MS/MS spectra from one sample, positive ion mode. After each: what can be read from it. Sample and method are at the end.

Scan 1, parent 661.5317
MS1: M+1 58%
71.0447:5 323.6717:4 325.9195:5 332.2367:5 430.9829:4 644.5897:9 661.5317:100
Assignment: Tentative composition C43H74KO2+. This ion alone may not settle the call. RT = 710 s Energy setting: 21.

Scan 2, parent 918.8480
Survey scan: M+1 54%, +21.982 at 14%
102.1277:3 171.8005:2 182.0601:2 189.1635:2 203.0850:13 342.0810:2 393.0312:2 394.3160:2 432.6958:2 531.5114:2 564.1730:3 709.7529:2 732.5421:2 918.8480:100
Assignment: Tentative composition C58H112NO6+. (p = 0.64). RT = 711 s Energy setting: 21.
Fragment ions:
- 918.8480: precursor
- 394.3160: C20H44NO6+
- 203.0850: C16H11+
- 189.1635: C14H21+
- 182.0601: C12H8NO+

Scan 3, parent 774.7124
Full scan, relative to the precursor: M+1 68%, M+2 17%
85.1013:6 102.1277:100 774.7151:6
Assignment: Not annotated. RT = 711 s Energy setting: 21.

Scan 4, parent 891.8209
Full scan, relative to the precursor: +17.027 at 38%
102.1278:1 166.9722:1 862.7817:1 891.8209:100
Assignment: Tentative composition C56H108NO6+. The selected precursor is its M+1 isotope peak. RT = 711 s Energy setting: 21.

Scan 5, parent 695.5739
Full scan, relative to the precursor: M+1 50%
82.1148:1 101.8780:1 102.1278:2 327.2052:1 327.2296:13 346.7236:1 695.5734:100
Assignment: Tentatively the lipid CE 20:4 (C47H76O2, [M+Na]+). This ion alone may not settle the call. (p = 0.52). RT = 711 s Energy setting: 21.
Fragment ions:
- 695.5734: precursor
- 327.2296: C20H32NaO2+

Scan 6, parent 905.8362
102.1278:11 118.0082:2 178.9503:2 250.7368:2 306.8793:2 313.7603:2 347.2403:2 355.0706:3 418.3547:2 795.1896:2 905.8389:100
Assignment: Tentative composition C57H110NO6+. The selected precursor is its M+1 isotope peak. RT = 712 s Energy setting: 21.

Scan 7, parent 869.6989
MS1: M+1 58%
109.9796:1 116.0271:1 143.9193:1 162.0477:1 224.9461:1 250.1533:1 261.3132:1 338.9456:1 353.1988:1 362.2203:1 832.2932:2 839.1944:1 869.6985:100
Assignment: Ion formula C53H98KO6+; adduct and structure open. This ion alone may not settle the call. RT = 713 s Energy setting: 21.

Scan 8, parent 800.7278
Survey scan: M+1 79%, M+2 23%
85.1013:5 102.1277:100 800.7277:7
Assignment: Unknown. RT = 715 s Energy setting: 21.

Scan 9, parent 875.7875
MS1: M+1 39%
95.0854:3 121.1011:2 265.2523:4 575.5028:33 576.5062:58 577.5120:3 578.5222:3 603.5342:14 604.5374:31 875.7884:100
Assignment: Ion formula C55H104NO6+; adduct and structure open. The selected precursor is its M+1 isotope peak. RT = 716 s Energy setting: 21.

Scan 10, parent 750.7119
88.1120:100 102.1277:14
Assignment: Tentative composition C51H92NO2+. (p = 0.76) The spectrum may be mixed. RT = 716 s Energy setting: 21.

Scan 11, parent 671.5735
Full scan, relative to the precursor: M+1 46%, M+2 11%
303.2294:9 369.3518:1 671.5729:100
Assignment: Tentatively the lipid CE 18:2 (C45H76O2, [M+Na]+). (p = 0.67). RT = 716 s Energy setting: 21.
Fragment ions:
- 671.5729: precursor
- 369.3518: C27H45+
- 303.2294: C18H32NaO2+

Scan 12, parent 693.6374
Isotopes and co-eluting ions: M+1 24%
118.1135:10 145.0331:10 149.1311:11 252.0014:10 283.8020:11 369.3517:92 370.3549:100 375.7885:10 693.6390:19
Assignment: Ion formula C47H82NO2+; adduct and structure open. The selected precursor is its M+1 isotope peak. RT = 717 s Energy setting: 21.

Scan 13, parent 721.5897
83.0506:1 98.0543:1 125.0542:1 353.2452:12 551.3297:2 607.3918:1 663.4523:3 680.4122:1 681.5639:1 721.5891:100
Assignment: Likely the lipid CE 22:5 (C49H78O2, [M+Na]+). This ion alone may not settle the call. (p = 0.80). RT = 717 s Energy setting: 21.
Fragment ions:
- 721.5891: precursor
- 353.2452: C22H34NaO2+

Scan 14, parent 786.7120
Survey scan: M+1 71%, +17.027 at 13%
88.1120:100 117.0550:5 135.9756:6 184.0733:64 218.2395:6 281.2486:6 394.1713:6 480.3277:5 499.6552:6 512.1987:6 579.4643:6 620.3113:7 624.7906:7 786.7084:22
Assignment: No annotation. RT = 717 s Energy setting: 21.

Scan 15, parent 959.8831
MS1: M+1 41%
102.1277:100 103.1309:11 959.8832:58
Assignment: Tentative composition C61H116NO6+. The selected precursor is its M+1 isotope peak. (p = 0.68). RT = 717 s Energy setting: 21.

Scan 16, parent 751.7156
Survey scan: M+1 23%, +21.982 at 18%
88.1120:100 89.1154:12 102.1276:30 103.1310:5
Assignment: Tentative composition C51H92NO2+. The selected precursor is its M+1 isotope peak. (p = 0.74). RT = 718 s Energy setting: 21.

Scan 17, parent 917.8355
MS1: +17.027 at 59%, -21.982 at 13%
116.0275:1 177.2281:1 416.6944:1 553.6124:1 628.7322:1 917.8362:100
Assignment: Tentative composition C58H110NO6+. The selected precursor is its M+1 isotope peak. RT = 718 s Energy setting: 21.

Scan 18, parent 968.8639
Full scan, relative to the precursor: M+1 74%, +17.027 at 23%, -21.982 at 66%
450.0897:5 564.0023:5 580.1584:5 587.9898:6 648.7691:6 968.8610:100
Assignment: Tentative composition C62H114NO6+. This scan alone may not settle the call. RT = 719 s Energy setting: 21.

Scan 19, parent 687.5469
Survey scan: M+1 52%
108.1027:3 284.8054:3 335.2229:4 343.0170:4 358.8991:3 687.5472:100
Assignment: Tentative composition C45H76KO2+. This ion alone may not settle the call. RT = 719 s Energy setting: 21.

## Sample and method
Sample origin: Homo sapiens; human cytomegalovirus
Mass spectrometer: Thermo Orbitrap Exploris 240
Preparation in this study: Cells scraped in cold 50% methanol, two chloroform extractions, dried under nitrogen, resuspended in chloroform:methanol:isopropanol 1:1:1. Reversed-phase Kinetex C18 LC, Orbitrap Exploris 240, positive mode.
Dose: 100 ug/mL
Material: cultured primary fibroblast cells
Time: 72 hours post infection
Strain: primary human foreskin fibroblasts (HFF)
Treatment: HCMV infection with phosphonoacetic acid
Method: positive mode, reversed phase C18
Project: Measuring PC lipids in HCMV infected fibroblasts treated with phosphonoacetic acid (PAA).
